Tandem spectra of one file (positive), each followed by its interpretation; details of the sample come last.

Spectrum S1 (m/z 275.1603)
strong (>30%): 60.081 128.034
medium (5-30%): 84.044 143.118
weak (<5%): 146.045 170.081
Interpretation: Best ion formula, uncertain: C12H23N2O5+. (p = 0.81). It comes off at 1.6 min.
Peak formulas, by exact mass: 60.081 C3H10N+ | 84.044 C4H6NO+ | 128.034 C5H6NO3+ | 143.118 C7H15N2O+ | 170.081 C8H12NO3+

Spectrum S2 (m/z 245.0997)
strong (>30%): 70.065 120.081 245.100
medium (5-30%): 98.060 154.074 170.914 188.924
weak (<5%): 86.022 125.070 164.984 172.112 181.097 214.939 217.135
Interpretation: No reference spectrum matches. Formula: undetermined. Low-mass fragments fit 120.081 C8H10N+, 98.060 C5H8NO+, 70.065 C4H8N+. Possible markers: 120.081 (phenylalanine immonium), 70.065 (proline immonium). It comes off at 1.6 min.

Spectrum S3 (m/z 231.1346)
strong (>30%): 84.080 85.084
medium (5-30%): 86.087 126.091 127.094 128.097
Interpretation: [M+H]+ of C10H18N2O4, probably N,N'-Diacetyl-lysine, CC(=O)NCCCCC(NC(C)=O)C(=O)O. (p = 0.75). It comes off at 1.7 min.
Peak formulas, by exact mass: 84.080 C5H10N+ | 126.091 C7H12NO+
Possible structures for C10H18N2O4 [M+H]+ (probability): N,N'-Diacetyl-lysine, CC(=O)NCCCCC(NC(C)=O)C(=O)O, p=0.75 | not listed, p=0.25

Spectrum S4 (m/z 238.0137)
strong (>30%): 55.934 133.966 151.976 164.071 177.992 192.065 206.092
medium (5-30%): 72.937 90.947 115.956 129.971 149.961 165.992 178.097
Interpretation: Reads as iron adduct ion (FeC6H14O6+). This scan alone may not settle the call. (p = 0.83). It comes off at 1.5 min.

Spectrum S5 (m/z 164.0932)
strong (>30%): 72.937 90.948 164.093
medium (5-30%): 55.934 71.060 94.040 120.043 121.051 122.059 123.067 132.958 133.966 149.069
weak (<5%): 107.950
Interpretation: The ion is C7H10N5+. This scan alone may not settle the call. It comes off at 1.4 min.

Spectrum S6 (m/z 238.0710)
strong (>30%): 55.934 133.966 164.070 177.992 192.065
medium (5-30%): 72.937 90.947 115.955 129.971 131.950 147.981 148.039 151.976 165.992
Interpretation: Best ion formula, uncertain: C11H12NO5+. This ion alone may not settle the call. Much of the strong signal is not assigned to this ion. It comes off at 1.5 min.

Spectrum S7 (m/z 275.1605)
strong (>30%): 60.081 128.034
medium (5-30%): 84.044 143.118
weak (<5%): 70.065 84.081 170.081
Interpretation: Best ion formula, uncertain: C12H23N2O5+. (p = 0.81). It comes off at 1.4 min.
Peak formulas, by exact mass: 60.081 C3H10N+ | 84.044 C4H6NO+ | 128.034 C5H6NO3+ | 143.118 C7H15N2O+ | 170.081 C8H12NO3+

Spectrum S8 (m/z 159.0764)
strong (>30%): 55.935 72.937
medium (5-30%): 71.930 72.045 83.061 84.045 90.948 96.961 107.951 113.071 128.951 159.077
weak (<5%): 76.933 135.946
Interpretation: Best ion formula, uncertain: C6H11N2O3+. Much of the strong signal is not assigned to this ion. It comes off at 1.5 min.

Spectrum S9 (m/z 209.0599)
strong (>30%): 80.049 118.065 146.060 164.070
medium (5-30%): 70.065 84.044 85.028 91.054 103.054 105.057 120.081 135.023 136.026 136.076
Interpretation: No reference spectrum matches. Formula: undetermined. Low-mass fragments fit 136.076 C8H10NO+, 120.081 C8H10N+, 118.065 C8H8N+, 103.054 C8H7+, 85.028 C4H5O2+, 84.044 C4H6NO+, 80.049 C5H6N+, 70.065 C4H8N+. It comes off at 1.5 min.

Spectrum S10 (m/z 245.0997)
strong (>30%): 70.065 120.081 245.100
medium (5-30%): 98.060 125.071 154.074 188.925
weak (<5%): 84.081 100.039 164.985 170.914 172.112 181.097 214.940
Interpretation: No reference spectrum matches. Formula: undetermined. Low-mass fragments fit 125.071 C6H9N2O+, 120.081 C8H10N+, 98.060 C5H8NO+, 70.065 C4H8N+. Possible markers: 120.081 (phenylalanine immonium), 70.065 (proline immonium). It comes off at 1.6 min.

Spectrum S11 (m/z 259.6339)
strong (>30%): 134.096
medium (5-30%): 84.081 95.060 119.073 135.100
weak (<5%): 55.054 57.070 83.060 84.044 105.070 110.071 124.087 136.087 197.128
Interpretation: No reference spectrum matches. Formula: undetermined. It comes off at 1.6 min.

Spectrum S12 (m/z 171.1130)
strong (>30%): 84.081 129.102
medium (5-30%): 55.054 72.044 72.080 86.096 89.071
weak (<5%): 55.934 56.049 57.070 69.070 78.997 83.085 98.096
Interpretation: Likely formula C8H14N2O2 ([M+H]+, ion C8H15N2O2+). (p = 0.82). It comes off at 1.7 min.
Peak formulas, by exact mass: 55.054 C4H7+ | 72.044 C3H6NO+ | 72.080 C4H10N+ | 84.081 C5H10N+ | 86.096 C5H12N+ | 89.071 C3H9N2O+ | 129.102 C6H13N2O+

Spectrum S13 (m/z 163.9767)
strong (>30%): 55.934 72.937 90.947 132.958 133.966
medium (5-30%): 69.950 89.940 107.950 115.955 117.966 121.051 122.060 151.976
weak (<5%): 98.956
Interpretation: Reads as inorganic or metal-containing ion. (p = 0.80). It comes off at 1.4 min.

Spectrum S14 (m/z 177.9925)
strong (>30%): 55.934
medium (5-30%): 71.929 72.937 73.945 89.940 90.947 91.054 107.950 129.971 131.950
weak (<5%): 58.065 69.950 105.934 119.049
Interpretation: Reads as inorganic or metal-containing ion. (p = 0.80). It comes off at 1.5 min.

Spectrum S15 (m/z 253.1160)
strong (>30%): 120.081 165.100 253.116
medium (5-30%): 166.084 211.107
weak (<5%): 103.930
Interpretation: [M+Na]+ of C10H18N2O4, probably N,N'-Diacetyl-lysine, CC(=O)NCCCCC(NC(C)=O)C(=O)O. (p = 0.71). It comes off at 1.5 min.
Peak formulas, by exact mass: 120.081 C8H10N+ | 165.100 C7H14N2NaO+ | 166.084 C7H13NNaO2+ | 211.107 C10H15N2O3+ | 253.116 precursor
Possible structures for C10H18N2O4 [M+Na]+ (probability): N,N'-Diacetyl-lysine, CC(=O)NCCCCC(NC(C)=O)C(=O)O, p=0.71 | not listed, p=0.29

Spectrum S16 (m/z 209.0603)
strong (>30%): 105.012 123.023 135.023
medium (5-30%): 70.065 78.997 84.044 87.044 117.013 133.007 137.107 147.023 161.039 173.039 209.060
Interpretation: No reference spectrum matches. Formula: undetermined. Mass differences fit 2 H2O to 173.039. Low-mass fragments fit 87.044 C4H7O2+, 84.044 C4H6NO+, 70.065 C4H8N+. Possible markers: 84.044 (glutamate or glutamine fragment), 70.065 (proline immonium). It comes off at 1.4 min.

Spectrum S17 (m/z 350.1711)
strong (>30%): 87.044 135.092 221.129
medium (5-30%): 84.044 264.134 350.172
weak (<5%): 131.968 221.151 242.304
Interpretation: Best ion formula, uncertain: C17H24N3O5+. This ion alone may not settle the call. (p = 0.62). It comes off at 1.5 min.
Peak formulas, by exact mass: 84.044 C4H6NO+ | 87.044 C4H7O2+ | 135.092 C8H11N2+ | 221.129 C12H17N2O2+ | 264.134 C13H18N3O3+ | 350.172 precursor

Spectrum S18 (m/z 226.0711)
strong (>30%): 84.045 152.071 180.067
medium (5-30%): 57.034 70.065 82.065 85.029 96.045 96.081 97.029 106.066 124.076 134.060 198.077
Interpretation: The ion is C10H12NO5+. It comes off at 1.6 min.

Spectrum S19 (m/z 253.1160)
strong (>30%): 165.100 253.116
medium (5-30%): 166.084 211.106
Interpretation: [M+Na]+ of C10H18N2O4, probably N,N'-Diacetyl-lysine, CC(=O)NCCCCC(NC(C)=O)C(=O)O. Class: Carboxylic acids and derivatives. (p = 0.80). It comes off at 1.6 min.
Peak formulas, by exact mass: 165.100 C7H14N2NaO+ | 166.084 C7H13NNaO2+ | 211.106 C8H16N2NaO3+ | 253.116 precursor
Possible structures for C10H18N2O4 [M+Na]+ (probability): N,N'-Diacetyl-lysine, CC(=O)NCCCCC(NC(C)=O)C(=O)O, p=0.80 | not listed, p=0.20

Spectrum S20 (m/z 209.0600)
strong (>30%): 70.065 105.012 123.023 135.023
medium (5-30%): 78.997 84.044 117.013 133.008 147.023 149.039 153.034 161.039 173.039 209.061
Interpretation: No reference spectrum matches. Formula: undetermined. Mass differences fit 2 H2O to 173.039. Low-mass fragments fit 84.044 C4H6NO+, 70.065 C4H8N+. Possible markers: 84.044 (glutamate or glutamine fragment), 70.065 (proline immonium). It comes off at 1.7 min.

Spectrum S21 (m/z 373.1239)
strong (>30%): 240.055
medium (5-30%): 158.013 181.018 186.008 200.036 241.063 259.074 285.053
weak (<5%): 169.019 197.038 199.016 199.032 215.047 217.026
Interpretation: Best ion formula, uncertain: C15H21N2O9+. This scan alone may not settle the call. Much of the strong signal is not assigned to this ion. It comes off at 1.7 min.

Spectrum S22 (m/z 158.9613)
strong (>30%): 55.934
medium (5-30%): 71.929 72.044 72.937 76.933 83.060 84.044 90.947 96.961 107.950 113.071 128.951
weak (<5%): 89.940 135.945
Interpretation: Reads as inorganic or metal-containing ion. (p = 0.80). It comes off at 1.6 min.

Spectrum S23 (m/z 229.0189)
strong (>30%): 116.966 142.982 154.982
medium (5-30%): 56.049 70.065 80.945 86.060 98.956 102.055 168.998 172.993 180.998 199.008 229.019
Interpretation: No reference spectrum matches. Formula: undetermined. Mass differences fit CH2O to 199.008, C2H4O2 to 168.998. It comes off at 1.4 min.

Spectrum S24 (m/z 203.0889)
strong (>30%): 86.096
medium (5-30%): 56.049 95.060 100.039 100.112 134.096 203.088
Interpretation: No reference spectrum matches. Formula: undetermined. Low-mass fragments fit 95.060 C5H7N2+, 56.049 C3H6N+. It comes off at 1.5 min.

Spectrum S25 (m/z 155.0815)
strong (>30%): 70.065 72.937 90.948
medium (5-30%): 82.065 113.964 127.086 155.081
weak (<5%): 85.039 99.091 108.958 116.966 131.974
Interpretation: Best ion formula, uncertain: C7H11N2O2+. Much of the strong signal is not assigned to this ion. It comes off at 1.4 min.

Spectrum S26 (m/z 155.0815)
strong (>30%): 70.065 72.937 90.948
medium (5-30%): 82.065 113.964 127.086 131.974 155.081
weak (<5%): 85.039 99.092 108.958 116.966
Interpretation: Best ion formula, uncertain: C7H11N2O2+. Much of the strong signal is not assigned to this ion. It comes off at 1.5 min.

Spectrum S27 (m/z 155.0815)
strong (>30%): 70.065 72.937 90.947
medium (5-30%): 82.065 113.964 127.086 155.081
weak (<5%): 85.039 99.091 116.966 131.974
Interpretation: Best ion formula, uncertain: C7H11N2O2+. Much of the strong signal is not assigned to this ion. It comes off at 1.6 min.

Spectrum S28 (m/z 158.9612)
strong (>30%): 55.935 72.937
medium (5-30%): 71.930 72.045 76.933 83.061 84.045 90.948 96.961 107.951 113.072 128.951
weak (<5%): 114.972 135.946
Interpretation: Reads as inorganic or metal-containing ion. (p = 0.80). It comes off at 1.4 min.

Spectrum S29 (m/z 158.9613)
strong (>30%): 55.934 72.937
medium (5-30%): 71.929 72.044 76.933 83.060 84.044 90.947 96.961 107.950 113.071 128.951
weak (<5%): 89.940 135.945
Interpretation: Reads as inorganic or metal-containing ion. (p = 0.80). It comes off at 1.7 min.

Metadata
Species: Amycolatopsis japonicum
Acquired on: Orbitrap ID-X
Preparation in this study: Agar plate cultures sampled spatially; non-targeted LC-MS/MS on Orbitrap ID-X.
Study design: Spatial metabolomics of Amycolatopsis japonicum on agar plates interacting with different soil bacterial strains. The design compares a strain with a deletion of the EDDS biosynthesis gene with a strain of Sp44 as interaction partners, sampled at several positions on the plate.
Setting: agar plate
Genotype: EDDS gene deletion mutant
Project: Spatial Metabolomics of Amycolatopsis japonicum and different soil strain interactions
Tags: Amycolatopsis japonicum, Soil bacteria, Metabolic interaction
